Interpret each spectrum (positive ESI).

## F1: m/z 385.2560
385.2561:100 = precursor
272.1696:49
86.0969:33 = C5H12N+
175.1192:24 = C6H15N4O2+
255.1085:23 = C10H15N4O4+
272.1347:19 = C10H18N5O4+
254.1617:16 = C11H20N5O2+
110.0717:15 = C5H8N3+
155.0815:13 = C7H11N2O2+
183.1497:12 = C10H19N2O+
286.1764:12 = C13H24N3O4+ loss of C4H9N3
127.0868:8 = C6H11N2O+
129.1026:8 = C6H13N2O+
169.1341:7 = C9H17N2O+
Result: C17H33N6O4+; most likely C17H32N6O4 as [M+H]+. No structure assigned. (p = 0.91). RT 4.4 min.

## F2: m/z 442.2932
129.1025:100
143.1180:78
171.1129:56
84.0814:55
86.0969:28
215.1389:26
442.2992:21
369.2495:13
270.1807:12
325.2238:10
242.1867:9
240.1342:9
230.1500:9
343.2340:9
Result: By mass alone: 86.0969 C5H12N+, 84.0814 C5H10N+. Commonly read as 86.0969 (leucine or isoleucine immonium), 84.0814 (lysine or pipecolate immonium), though other structures fit. RT 4.4 min.

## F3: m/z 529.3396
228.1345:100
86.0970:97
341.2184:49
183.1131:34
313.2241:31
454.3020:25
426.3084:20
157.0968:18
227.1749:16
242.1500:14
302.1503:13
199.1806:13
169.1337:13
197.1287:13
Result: By mass alone: 86.0970 C5H12N+. Commonly read as 86.0970 (leucine or isoleucine immonium), though other structures fit. RT 4.6 min.

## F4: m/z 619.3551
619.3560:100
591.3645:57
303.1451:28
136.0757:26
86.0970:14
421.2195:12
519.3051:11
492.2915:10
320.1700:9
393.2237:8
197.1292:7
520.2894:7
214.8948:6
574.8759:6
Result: By mass alone: 86.0970 C5H12N+. Commonly read as 86.0970 (leucine or isoleucine immonium), though other structures fit. RT 4.7 min.

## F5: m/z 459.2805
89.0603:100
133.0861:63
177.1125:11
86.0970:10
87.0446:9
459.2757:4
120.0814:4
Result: By mass alone: 89.0603 C4H9O2+, 87.0446 C4H7O2+, 86.0970 C5H12N+. Commonly read as 89.0603 (polyethylene glycol unit), though other structures fit. RT 4.8 min.

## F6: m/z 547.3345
89.0603:100 = C4H9O2+ (piece *CCOCCO)
133.0861:60 = C6H13O3+ (piece *CCOCCOCCO)
177.1123:15 = C8H17O4+ (piece *CCOCCOCCOCCO)
87.0446:12 = C4H7O2+
86.0971:8
230.1131:5
159.0770:4
131.0708:4
120.0811:3
136.0760:3
547.3296:3 = precursor
169.1337:3
Result: Likely dodecaethylene glycol, OCCOCCOCCOCCOCCOCCOCCOCCOCCOCCOCCOCCO (C24H50O13, [M+H]+). (p = 0.82). RT 5.1 min.
Structure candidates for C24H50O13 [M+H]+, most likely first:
- dodecaethylene glycol, OCCOCCOCCOCCOCCOCCOCCOCCOCCOCCOCCOCCO: 0.82
- other: 0.18

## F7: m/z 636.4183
89.0603:100 = C4H9O2+
133.0862:73 = C6H13O3+
86.0968:26
591.3565:21
636.4175:19 = precursor
177.1121:18 = C8H17O4+
87.0447:17 = C4H7O2+
120.0812:10
171.1128:8
136.0759:8
221.1372:6
541.8347:6
138.8446:5
118.0108:5
Result: Tentative composition C28H62NO14+. (p = 0.60). RT 5.1 min.

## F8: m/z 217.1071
155.0703:100 = C8H11O3+ loss of C2H6O2
173.0810:93 = C8H13O4+ loss of C2H4O
217.1072:86 = precursor
111.0444:63 = C6H7O2+
83.0498:16 = C5H7O+
129.0548:15 = C6H9O3+ loss of C4H8O2
101.0602:13 = C5H9O2+
199.0966:11 = C10H15O4+ loss of H2O
89.0603:9 = C4H9O2+
127.0755:5 = C7H11O2+ loss of C3H6O3
85.0654:3
89.0238:3
Result: Tentatively Lactone G (AA-DEG), O=C1CCCCC(=O)OCCOCCO1 (C10H16O5, [M+H]+). (p = 0.62). RT 5.3 min.
Structure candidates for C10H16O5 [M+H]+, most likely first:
- Lactone G (AA-DEG), O=C1CCCCC(=O)OCCOCCO1: 0.62
- other: 0.38

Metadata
Organism or sample type: Escherichia coli
Acquired on: Q Exactive
Sample: treatment: domoic acid; strain: Nissle; material: culture extract; method: chelomics
Dataset: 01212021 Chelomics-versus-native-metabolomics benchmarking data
